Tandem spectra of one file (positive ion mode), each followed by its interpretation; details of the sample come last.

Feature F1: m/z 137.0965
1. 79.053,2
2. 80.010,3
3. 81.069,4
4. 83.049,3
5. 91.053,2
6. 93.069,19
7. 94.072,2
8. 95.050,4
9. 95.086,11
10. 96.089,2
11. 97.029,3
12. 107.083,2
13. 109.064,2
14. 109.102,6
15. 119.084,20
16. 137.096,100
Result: Composition C9H13O+; not identified further. A better scan would help confirm this. Observed at 64 s.

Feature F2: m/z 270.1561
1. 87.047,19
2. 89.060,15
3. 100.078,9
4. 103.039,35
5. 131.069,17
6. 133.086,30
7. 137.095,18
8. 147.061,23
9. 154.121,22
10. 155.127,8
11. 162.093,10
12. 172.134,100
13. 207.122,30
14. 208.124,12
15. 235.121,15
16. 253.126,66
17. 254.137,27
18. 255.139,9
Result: Fragments with one fitting formula: 133.086 C6H13O3+, 89.060 C4H9O2+. Often a marker: 133.086 (polyethylene glycol unit), 89.060 (polyethylene glycol unit); isomers are possible. Observed at 95 s.

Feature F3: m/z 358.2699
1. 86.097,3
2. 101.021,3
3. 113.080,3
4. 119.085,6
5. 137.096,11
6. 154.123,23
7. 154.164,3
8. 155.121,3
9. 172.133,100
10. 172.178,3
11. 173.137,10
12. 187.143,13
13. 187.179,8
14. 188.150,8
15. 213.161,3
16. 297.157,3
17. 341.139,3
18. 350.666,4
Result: Best ion formula, uncertain: C18H36N3O4+. Confidence 0.57. Observed at 70 s.

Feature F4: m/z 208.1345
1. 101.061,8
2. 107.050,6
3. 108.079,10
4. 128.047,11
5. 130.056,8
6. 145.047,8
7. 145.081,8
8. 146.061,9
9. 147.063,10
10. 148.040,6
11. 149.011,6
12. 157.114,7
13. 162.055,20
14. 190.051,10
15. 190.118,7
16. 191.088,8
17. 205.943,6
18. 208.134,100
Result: Fragments with one fitting formula: 107.050 C7H7O+. Observed at 60 s.

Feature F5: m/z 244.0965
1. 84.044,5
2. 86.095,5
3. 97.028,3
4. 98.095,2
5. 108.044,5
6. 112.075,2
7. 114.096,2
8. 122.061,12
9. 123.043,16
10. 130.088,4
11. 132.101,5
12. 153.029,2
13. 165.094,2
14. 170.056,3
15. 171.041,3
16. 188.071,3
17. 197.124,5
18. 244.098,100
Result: Best ion formula, uncertain: C14H14NO3+. A better scan would help confirm this. Observed at 61 s.

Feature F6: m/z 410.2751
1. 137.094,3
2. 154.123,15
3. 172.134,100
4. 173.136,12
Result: Formula candidates: C19H40NO8+ 0.70. Fragments with one fitting formula: 172.134 C9H18NO2+, 154.123 C9H16NO+. Observed at 96 s.

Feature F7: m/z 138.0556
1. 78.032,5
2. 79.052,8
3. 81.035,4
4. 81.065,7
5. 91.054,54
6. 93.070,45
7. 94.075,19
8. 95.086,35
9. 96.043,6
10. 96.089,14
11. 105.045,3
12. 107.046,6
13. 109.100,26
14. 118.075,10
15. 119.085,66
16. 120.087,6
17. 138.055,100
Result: Fragments with one fitting formula: 91.054 C7H7+. Often a marker: 91.054 (benzyl or tropylium); isomers are possible. Observed at 89 s.

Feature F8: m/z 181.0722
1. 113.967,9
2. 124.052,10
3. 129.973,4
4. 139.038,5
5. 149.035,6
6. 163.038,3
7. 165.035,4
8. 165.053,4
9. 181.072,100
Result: Best ion formula, uncertain: C7H9N4O2+. Observed at 89 s.

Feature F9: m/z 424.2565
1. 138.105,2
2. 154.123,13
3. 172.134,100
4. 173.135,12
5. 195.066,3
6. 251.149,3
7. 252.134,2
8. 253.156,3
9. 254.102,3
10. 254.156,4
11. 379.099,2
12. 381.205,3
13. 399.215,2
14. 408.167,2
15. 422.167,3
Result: Fragments with one fitting formula: 172.134 C9H18NO2+, 154.123 C9H16NO+. Observed at 83 s.

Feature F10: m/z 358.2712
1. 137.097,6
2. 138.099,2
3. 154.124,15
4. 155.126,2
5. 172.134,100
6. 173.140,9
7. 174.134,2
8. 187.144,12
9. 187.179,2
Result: Fragments with one fitting formula: 172.134 C9H18NO2+, 137.097 C9H13O+. Observed at 76 s.

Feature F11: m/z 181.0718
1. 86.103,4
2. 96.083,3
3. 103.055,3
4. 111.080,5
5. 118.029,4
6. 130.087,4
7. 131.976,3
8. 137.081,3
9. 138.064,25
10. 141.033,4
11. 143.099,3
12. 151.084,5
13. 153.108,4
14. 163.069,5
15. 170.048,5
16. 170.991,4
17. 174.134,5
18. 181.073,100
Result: Best ion formula, uncertain: C7H9N4O2+. Observed at 61 s.

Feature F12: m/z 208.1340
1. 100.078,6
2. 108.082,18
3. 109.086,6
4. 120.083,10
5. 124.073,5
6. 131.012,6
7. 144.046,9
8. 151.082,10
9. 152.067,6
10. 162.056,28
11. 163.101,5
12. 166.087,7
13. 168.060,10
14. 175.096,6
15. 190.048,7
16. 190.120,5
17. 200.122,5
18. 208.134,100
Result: Best ion formula, uncertain: C12H18NO2+. A better scan would help confirm this. Observed at 61 s.

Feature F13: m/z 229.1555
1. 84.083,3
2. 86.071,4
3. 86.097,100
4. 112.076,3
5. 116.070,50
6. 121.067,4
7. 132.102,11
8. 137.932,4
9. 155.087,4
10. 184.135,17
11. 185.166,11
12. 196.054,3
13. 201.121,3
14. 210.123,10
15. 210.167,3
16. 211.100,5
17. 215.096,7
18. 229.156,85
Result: Ion C11H21N2O3+, likely [M+H]+ of C11H20N2O3; structure open. Likely class: Carboxylic acids and derivatives. Confidence 0.81. Observed at 64 s.
Candidates for C11H20N2O3 [M+H]+, with the chance of each: Leucylproline, CC(C)CC(N)C(=O)N1CCCC1C(=O)O (0.14) | H-Ile-Pro-OH, CCC(C)C(N)C(=O)N1CCCC1C(=O)O (0.05) | CC(C)(C)C(N)C(=O)N1CCCC1C(=O)O (0.04) | other (0.77)

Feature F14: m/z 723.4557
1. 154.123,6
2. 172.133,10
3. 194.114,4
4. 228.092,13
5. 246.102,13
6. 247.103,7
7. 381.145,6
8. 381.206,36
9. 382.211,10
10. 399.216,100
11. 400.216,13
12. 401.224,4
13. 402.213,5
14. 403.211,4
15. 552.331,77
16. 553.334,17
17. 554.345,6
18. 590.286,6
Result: Fragments with one fitting formula: 172.133 C9H18NO2+, 154.123 C9H16NO+. Observed at 73 s.

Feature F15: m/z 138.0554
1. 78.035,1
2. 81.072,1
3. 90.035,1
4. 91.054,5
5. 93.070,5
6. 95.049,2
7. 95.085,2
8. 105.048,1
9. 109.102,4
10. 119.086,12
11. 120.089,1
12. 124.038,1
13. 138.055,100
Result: Best ion formula, uncertain: C7H8NO2+. This spectrum alone may not be enough to confirm it. Observed at 90 s.

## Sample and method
Organism or sample type: Homo sapiens
MS platform: maXis impact HD
This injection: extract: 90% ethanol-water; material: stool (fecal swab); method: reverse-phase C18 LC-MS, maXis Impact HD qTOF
Title: American Gut Phase 1 - Metabolomics
Keywords: human, stool, fecal, metabolome
